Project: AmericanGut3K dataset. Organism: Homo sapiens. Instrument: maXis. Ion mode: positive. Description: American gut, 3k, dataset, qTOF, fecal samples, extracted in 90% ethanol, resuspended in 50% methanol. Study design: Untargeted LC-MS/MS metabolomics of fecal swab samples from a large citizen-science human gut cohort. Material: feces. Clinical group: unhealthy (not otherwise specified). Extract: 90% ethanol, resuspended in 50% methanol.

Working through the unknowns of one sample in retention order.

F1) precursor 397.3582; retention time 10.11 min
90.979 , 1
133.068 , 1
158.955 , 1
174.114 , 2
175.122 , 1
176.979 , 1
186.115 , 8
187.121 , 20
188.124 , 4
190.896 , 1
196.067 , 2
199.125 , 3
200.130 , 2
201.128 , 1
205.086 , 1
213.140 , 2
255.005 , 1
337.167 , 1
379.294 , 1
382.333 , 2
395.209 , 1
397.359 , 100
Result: Best ion formula, uncertain: C27H45N2+. This scan alone may not settle the call.

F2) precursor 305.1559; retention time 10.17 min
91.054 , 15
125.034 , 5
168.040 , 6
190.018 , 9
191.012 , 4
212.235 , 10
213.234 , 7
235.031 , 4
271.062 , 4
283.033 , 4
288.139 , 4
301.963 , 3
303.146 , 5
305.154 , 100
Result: By mass alone: 125.034 C5H5N2O2+, 91.054 C7H7+.

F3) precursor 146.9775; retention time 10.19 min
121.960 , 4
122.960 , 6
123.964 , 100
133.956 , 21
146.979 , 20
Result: Likely inorganic or metal-containing ion. Estimated probability 0.80.

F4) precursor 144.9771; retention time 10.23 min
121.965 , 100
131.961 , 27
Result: Likely inorganic or metal-containing ion. This scan alone may not settle the call. Estimated probability 0.63.

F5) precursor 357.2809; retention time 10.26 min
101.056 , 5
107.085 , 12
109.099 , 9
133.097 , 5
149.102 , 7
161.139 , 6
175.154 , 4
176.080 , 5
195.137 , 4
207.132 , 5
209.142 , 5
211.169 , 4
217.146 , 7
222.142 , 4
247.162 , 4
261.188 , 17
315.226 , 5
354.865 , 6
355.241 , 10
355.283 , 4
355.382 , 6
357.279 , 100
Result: Best ion formula, uncertain: C24H37O2+. This scan alone may not settle the call.

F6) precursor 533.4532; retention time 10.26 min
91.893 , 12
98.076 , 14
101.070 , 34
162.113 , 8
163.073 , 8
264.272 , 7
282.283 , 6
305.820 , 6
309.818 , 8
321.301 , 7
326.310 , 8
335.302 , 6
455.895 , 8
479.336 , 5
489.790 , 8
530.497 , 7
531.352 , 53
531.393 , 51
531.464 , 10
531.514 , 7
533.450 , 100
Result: Best ion formula, uncertain: C32H62NaO4+. This ion alone may not settle the call.

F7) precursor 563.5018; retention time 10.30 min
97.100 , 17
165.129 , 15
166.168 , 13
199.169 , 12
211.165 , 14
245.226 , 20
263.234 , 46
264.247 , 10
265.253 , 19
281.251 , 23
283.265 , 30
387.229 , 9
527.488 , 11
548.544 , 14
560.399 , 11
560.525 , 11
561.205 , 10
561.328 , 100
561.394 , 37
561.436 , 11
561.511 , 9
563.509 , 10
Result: Best ion formula, uncertain: C36H67O4+.

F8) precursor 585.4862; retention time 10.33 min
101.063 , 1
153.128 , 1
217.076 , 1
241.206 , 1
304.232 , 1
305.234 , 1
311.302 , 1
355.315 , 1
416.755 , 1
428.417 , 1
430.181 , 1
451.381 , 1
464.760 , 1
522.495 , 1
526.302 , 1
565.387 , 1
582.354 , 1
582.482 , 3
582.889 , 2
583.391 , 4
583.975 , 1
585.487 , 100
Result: The ion is C36H66NaO4+. This ion alone may not settle the call.

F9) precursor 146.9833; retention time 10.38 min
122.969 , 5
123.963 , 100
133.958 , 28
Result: Likely inorganic or metal-containing ion. Estimated probability 0.80.

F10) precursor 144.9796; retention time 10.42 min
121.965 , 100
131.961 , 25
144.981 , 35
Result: Likely inorganic or metal-containing ion. This scan alone may not settle the call. Estimated probability 0.68.

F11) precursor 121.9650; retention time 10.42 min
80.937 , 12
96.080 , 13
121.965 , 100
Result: Likely inorganic or metal-containing ion. This scan alone may not settle the call. Estimated probability 0.75.

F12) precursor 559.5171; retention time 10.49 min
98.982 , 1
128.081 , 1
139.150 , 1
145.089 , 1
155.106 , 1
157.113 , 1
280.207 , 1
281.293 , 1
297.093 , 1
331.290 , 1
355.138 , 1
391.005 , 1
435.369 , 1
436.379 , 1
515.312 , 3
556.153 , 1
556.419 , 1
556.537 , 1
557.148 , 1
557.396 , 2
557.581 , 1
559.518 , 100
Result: Best ion formula, uncertain: C34H68N2NaO2+. This ion alone may not settle the call.

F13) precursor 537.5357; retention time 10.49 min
101.069 , 18
114.068 , 4
161.129 , 4
170.893 , 4
236.096 , 4
236.875 , 5
254.890 , 4
256.261 , 4 (C16H34NO+)
281.293 , 21 (C18H37N2+)
282.245 , 6
282.279 , 100 (C18H36NO+)
283.281 , 25
299.309 , 26
534.555 , 5
537.534 , 51 (C34H69N2O2+ precursor)
Result: [M+H]+ of C34H68N2O2; a weak lead is N-[2-(hexadecanoylamino)ethyl]hexadecanamide, CCCCCCCCCCCCCCCC(=O)NCCNC(=O)CCCCCCCCCCCCCCC or something close to it. Likely class: Fatty Acyls. Estimated probability 0.68.
Candidates for C34H68N2O2 [M+H]+, with the chance of each: N-[2-(hexadecanoylamino)ethyl]hexadecanamide, CCCCCCCCCCCCCCCC(=O)NCCNC(=O)CCCCCCCCCCCCCCC 68%; not listed 32%
